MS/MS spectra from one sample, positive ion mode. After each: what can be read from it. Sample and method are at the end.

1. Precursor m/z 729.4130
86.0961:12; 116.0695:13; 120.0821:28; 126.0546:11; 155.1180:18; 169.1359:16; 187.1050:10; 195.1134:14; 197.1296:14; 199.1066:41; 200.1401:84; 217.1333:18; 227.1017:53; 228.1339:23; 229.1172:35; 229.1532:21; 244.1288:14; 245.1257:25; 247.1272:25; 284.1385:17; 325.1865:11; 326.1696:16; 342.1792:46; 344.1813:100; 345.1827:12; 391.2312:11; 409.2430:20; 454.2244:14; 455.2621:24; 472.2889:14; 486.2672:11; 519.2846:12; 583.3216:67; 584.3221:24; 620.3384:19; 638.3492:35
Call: Mass differences fit C3H9NO2 to 638.3492. Low-mass fragments fit 116.0695 C5H10NO2+, 86.0961 C5H12N+. No formula scored well. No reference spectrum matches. Observed at 4.6 min.

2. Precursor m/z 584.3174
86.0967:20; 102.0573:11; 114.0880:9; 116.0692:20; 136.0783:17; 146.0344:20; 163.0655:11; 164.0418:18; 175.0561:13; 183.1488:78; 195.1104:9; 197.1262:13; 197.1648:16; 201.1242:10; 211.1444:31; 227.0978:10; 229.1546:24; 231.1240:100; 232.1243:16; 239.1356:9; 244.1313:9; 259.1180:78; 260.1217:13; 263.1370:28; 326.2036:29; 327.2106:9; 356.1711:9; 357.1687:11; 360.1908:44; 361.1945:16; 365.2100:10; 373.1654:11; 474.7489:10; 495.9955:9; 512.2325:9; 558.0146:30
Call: Low-mass fragments fit 116.0692 C5H10NO2+, 86.0967 C5H12N+. No formula scored well. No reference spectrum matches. Observed at 4.6 min.

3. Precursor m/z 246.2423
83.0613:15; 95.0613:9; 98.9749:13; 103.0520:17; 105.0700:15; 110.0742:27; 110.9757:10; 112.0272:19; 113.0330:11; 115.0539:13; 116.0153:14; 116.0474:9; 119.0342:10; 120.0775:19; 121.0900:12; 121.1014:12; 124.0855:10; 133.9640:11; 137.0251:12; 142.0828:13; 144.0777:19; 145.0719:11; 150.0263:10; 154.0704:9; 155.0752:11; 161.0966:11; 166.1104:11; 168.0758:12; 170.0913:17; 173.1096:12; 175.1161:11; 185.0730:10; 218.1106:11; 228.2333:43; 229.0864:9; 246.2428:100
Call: Mass differences fit H2O to 228.2333. Tentative composition C14H32NO2+. This scan alone may not settle the call. Some main peaks are unassigned, so the spectrum may be mixed. Observed at 4.6 min.

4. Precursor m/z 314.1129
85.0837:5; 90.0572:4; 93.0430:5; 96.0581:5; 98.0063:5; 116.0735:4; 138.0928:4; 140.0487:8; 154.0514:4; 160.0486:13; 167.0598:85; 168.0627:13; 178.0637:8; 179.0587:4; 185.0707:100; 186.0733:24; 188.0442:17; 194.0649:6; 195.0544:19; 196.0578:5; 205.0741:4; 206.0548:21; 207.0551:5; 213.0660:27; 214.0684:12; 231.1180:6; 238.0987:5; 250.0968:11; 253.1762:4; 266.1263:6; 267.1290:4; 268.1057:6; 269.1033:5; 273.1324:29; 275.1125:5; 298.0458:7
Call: Mass differences fit CH2O2 + H2O to 250.0968, C5H7NO3 to 185.0707. Main product ions: 213.0660 C12H9N2O2+, 206.0548 C9H8N3O3+, 185.0707 C11H9N2O+, 167.0598 C11H7N2+. [M+H]+ of C16H15N3O4; best candidate, uncertain: CC(O)C(NC(=O)c1cc2c(cn1)[nH]c1ccccc12)C(=O)O. Estimated probability 0.61. Observed at 4.7 min.
Possible structures for C16H15N3O4 [M+H]+ (probability): CC(O)C(NC(=O)c1cc2c(cn1)[nH]c1ccccc12)C(=O)O: 0.61; none of these: 0.39

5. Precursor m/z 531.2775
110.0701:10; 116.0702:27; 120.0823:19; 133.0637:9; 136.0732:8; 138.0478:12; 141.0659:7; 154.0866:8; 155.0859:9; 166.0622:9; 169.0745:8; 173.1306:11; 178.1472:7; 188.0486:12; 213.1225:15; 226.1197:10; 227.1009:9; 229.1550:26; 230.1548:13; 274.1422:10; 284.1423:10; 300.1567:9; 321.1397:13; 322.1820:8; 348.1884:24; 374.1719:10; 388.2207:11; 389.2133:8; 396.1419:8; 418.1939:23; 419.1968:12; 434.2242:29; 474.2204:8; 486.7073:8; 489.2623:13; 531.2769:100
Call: Ion C25H40N4NaO7+, likely [M+Na]+ of C25H40N4O7; structure open. This scan alone may not settle the call. Estimated probability 0.90. Observed at 4.7 min.

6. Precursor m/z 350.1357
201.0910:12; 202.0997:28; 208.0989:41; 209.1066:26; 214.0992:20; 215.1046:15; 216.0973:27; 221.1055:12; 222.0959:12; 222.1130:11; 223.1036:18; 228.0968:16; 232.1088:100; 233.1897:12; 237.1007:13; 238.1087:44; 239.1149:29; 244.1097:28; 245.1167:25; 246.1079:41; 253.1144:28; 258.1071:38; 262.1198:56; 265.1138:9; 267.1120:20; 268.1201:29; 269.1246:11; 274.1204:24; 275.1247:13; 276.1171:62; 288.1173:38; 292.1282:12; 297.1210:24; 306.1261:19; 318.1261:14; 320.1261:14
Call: Mass differences fit CH2O to 320.1261. Candidate ion formulas, none certain: C16H20N3O6+ 0.30. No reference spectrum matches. Observed at 4.9 min.

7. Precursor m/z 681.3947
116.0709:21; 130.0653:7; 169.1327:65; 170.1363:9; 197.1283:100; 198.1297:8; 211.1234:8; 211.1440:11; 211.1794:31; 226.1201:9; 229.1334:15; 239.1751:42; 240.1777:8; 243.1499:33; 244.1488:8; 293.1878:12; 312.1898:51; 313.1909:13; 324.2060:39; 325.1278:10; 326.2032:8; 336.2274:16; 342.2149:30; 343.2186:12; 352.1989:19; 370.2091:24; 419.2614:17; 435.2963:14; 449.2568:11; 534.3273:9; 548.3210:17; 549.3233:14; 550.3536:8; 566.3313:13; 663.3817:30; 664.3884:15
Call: Mass differences fit H2O to 663.3817. Low-mass fragments fit 116.0709 C5H10NO2+. Candidate ion formulas, none certain: C35H57N2O11+ 0.10. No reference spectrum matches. Observed at 4.9 min.

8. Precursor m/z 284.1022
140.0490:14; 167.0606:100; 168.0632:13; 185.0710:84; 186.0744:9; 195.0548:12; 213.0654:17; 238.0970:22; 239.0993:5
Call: Mass differences fit CH2O2 to 238.0970. Main product ions: 238.0970 C14H12N3O+, 185.0710 C11H9N2O+, 167.0606 C11H7N2+. [M+H]+ of C15H13N3O3; best candidate, uncertain: 2-(9H-pyrido[3,4-b]indole-3-carbonylamino)propanoic acid, CC(NC(=O)c1cc2c(cn1)[nH]c1ccccc12)C(=O)O. Likely class: Indoles and derivatives. Estimated probability 0.51. Observed at 4.9 min.
Possible structures for C15H13N3O3 [M+H]+ (probability): 2-(9H-pyrido[3,4-b]indole-3-carbonylamino)propanoic acid, CC(NC(=O)c1cc2c(cn1)[nH]c1ccccc12)C(=O)O: 0.51; CC(NC(=O)c1nccc2c1[nH]c1ccccc12)C(=O)O (in silico): 0.08; none of these: 0.41

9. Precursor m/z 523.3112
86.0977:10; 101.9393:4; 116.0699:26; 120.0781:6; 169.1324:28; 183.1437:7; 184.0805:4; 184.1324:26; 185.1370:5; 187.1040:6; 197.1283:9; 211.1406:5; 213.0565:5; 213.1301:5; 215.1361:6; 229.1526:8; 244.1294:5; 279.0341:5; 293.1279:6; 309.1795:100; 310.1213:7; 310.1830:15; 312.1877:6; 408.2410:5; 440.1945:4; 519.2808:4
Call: Low-mass fragments fit 116.0699 C5H10NO2+, 86.0977 C5H12N+. No formula scored well. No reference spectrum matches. Observed at 5.0 min.

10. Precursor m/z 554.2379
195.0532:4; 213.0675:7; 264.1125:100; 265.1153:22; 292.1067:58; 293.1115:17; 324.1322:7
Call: Tentative composition C31H32N5O5+. Estimated probability 0.53. Observed at 5.0 min.

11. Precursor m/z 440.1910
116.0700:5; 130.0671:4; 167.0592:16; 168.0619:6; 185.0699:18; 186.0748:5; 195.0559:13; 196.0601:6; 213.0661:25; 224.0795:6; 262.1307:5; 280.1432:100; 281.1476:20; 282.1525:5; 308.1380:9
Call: Fragment formulas: 213.0661 C12H9N2O2+, 195.0559 C12H7N2O+, 185.0699 C11H9N2O+, 167.0592 C11H7N2+. Ion C22H26N5O5+, likely [M+H]+ of C22H25N5O5; structure open. Estimated probability 0.76. Observed at 5.1 min.
Possible structures for C22H25N5O5 [M+H]+ (probability): CC(C)CC(NC(=O)c1cc2c(cn1)[nH]c1ccccc12)C(=O)NC(CC(N)=O)C(=O)O (in silico): 0.18; none of these: 0.82

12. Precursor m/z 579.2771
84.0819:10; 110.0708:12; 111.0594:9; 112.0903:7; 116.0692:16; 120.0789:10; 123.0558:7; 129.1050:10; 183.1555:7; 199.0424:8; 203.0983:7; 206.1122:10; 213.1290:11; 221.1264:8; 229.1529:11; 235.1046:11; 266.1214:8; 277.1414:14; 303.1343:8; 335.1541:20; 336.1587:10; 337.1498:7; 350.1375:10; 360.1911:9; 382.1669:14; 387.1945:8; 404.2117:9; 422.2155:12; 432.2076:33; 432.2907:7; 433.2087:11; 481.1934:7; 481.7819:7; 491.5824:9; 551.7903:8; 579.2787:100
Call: Low-mass fragments fit 116.0692 C5H10NO2+, 84.0819 C5H10N+. No formula scored well. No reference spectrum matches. Observed at 5.1 min.

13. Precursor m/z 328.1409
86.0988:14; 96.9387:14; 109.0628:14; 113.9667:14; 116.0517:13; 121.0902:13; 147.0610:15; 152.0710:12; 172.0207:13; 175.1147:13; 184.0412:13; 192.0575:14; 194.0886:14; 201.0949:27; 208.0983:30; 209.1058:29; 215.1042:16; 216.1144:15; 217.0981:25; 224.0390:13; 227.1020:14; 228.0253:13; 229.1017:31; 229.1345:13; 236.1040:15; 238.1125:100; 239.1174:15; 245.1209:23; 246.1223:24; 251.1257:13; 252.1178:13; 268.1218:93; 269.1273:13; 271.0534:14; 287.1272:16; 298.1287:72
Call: Mass differences fit CH2O to 298.1287, C2H4O2 to 268.1218. No formula scored well. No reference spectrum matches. Observed at 5.2 min.

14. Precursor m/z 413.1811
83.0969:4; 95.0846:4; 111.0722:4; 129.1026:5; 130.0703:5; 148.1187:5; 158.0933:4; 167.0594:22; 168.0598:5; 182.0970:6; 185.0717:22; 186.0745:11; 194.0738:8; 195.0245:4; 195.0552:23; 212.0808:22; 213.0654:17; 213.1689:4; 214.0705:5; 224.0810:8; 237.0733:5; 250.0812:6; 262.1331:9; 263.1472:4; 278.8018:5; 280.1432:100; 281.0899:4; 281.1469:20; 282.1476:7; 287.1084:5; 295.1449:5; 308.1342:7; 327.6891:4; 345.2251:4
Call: Main product ions: 280.1432 C17H18N3O+, 195.0552 C12H7N2O+, 185.0717 C11H9N2O+, 167.0594 C11H7N2+. Ion C21H25N4O5+, likely [M+H]+ of C21H24N4O5; structure open. Likely class: Carboxylic acids and derivatives. Estimated probability 0.75. Observed at 5.2 min.

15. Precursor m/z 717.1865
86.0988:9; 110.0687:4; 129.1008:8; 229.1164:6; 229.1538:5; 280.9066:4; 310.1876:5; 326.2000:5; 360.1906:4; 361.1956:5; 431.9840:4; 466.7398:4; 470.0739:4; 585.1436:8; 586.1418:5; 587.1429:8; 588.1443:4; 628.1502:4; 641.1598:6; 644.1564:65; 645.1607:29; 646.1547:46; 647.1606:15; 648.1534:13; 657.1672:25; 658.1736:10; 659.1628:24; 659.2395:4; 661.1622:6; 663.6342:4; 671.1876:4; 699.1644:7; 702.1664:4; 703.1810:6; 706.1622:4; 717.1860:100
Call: Mass differences fit C2H4O2 to 657.1672, C5H8O4 to 585.1436. No formula scored well. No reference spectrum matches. Observed at 5.4 min.

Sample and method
Source given for the study: environmental samples
Mass spectrometer: maXis
Preparation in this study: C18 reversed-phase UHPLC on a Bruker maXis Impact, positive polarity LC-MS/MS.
Setting: cave
Material: bacterial isolate
Dataset: Cave Bacteria Metabolic Profiling
Accession: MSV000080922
